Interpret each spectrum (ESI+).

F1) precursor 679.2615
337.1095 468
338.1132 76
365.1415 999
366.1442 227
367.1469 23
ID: Tentative formulas, best first: C33H43O15+, score 0.21. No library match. Observed at 8.6 min.

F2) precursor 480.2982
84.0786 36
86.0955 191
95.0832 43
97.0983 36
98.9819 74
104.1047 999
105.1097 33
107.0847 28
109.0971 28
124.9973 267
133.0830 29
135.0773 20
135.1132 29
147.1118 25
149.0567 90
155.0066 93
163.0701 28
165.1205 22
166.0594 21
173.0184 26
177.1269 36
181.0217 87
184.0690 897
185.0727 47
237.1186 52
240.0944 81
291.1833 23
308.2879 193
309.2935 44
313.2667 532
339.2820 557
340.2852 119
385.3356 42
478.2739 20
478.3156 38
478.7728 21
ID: Losses from the precursor: C2H8NO4P to 339.2820. Fragments with one fitting formula: 86.0955 C5H12N+. Possible markers: 86.0955 (leucine or isoleucine immonium). No formula scored well. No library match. Observed at 6.7 min.

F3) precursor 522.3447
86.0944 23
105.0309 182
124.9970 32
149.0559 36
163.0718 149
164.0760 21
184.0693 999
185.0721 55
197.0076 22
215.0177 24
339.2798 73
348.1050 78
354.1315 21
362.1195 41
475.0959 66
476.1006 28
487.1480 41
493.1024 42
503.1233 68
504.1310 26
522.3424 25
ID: Tentative composition C26H51NO7P+. The selected precursor is its M+2 isotope peak. Observed at 6.6 min.

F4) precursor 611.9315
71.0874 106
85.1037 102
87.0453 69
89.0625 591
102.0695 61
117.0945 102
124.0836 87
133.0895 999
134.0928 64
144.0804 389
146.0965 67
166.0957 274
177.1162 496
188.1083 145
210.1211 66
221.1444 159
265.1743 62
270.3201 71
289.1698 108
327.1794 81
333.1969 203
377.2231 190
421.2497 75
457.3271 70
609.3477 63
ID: Fragments with one fitting formula: 146.0965 C10H12N+, 87.0453 C4H7O2+. No formula scored well. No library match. Observed at 7.8 min.

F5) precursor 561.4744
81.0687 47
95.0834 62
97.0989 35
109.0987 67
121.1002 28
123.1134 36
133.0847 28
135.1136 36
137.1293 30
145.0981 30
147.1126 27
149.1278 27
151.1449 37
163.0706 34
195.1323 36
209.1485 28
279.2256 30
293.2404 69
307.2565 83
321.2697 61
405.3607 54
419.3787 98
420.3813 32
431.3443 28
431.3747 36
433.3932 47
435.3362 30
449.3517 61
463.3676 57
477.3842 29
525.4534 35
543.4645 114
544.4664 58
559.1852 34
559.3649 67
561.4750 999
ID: Losses from the precursor: H2O to 543.4645, 2 H2O to 525.4534. No formula scored well. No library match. Observed at 6.8 min.

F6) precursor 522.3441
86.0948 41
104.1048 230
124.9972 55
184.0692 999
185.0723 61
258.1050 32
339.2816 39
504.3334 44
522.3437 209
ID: Fragments with one fitting formula: 104.1048 C5H14NO+. Possible markers: 104.1048 (choline). No formula scored well. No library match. Observed at 6.7 min.

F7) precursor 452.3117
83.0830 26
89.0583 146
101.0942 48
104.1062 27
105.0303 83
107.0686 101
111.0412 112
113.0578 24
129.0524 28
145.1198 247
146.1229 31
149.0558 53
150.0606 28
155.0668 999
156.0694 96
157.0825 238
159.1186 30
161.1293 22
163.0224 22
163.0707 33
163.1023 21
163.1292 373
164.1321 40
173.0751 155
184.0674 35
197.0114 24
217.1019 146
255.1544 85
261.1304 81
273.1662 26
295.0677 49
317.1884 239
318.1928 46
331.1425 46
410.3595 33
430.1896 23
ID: Fragments with one fitting formula: 107.0686 C4H11O3+, 89.0583 C4H9O2+. No formula scored well. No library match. Observed at 6.7 min.

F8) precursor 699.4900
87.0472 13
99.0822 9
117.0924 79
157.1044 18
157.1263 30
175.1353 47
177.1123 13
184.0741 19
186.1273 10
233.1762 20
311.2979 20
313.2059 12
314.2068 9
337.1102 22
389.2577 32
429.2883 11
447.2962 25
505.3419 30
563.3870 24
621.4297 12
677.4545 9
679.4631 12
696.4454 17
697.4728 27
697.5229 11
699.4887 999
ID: Tentative composition C39H72O8P+. This ion alone may not settle the call. Observed at 9.0 min.

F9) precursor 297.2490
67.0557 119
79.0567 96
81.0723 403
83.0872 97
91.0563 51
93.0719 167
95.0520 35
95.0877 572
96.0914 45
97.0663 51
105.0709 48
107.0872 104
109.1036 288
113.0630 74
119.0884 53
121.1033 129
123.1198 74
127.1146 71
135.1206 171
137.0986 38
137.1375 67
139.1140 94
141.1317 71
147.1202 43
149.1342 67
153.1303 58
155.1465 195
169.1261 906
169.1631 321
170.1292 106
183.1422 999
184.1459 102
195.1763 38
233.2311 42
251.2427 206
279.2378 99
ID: Losses from the precursor: CH2O2 to 251.2427. Fragments with one fitting formula: 97.0663 C6H9O+, 67.0557 C5H7+. No formula scored well. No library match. Observed at 7.0 min.

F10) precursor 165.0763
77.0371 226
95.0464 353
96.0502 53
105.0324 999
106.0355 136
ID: Tentative formulas, best first: C7H9N4O+, score 0.85. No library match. Observed at 6.8 min.

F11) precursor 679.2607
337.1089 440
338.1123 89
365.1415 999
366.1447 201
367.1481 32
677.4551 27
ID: Tentative formulas, best first: C33H43O15+, score 0.25. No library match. Observed at 8.6 min.

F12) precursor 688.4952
87.0468 95
99.0820 203 C6H11O+
108.0870 108
115.0774 301
117.0926 827
157.1062 342
157.1236 274 C9H17O2+
175.1347 919
186.1272 216 C13H16N+
197.1170 89 C11H17O3+
215.1480 101
233.1782 504
255.1593 185 C14H23O4+
291.2180 149
313.2031 242
331.2114 295 C17H31O6+
337.1091 99
367.2712 86
371.2446 205
389.2565 808 C20H37O7+
429.2803 134 C23H41O7+
445.2812 138 C23H41O8+
447.2993 999
448.3047 174
503.3247 139 C26H47O9+
505.3407 732 C26H49O9+
506.3463 244
545.3738 80
561.3750 149
563.3819 427 C29H55O10+
564.3876 212
621.4256 488
622.4294 168
679.4673 432
680.4711 101
685.4946 100
ID: Tentative composition C37H70NO10+. This ion alone may not settle the call. Observed at 9.0 min.

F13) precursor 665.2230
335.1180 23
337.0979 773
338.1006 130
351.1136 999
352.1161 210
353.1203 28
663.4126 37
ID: Tentative formulas, best first: C35H37O13+, score 0.22; C28H41O18+, score 0.18. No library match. Observed at 6.4 min.

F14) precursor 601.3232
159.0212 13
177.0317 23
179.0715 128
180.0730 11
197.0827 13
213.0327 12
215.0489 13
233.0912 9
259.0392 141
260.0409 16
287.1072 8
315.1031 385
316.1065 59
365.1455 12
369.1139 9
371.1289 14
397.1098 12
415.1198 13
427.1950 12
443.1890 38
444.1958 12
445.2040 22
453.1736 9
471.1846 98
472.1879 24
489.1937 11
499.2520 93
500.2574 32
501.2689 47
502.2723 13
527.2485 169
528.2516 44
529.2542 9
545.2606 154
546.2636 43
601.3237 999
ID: Losses from the precursor: C4H8 to 545.2606. Tentative formulas, best first: C30H49O12+, score 0.20. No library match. Observed at 8.2 min.

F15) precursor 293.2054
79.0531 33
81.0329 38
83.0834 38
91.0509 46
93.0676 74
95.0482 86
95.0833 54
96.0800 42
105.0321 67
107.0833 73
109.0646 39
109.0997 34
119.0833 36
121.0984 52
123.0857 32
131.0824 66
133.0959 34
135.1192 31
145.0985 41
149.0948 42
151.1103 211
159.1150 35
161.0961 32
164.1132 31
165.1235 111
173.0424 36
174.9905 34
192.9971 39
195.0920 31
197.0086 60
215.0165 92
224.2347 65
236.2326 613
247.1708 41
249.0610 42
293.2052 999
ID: Tentative composition C16H30NaO3+. This scan alone may not settle the call. Observed at 6.3 min.

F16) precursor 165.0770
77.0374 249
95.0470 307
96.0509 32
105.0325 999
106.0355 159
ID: Tentative formulas, best first: C7H9N4O+, score 0.83. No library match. Observed at 6.8 min.

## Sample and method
Organism or sample type: Homo sapiens
MS platform: maXis
Preparation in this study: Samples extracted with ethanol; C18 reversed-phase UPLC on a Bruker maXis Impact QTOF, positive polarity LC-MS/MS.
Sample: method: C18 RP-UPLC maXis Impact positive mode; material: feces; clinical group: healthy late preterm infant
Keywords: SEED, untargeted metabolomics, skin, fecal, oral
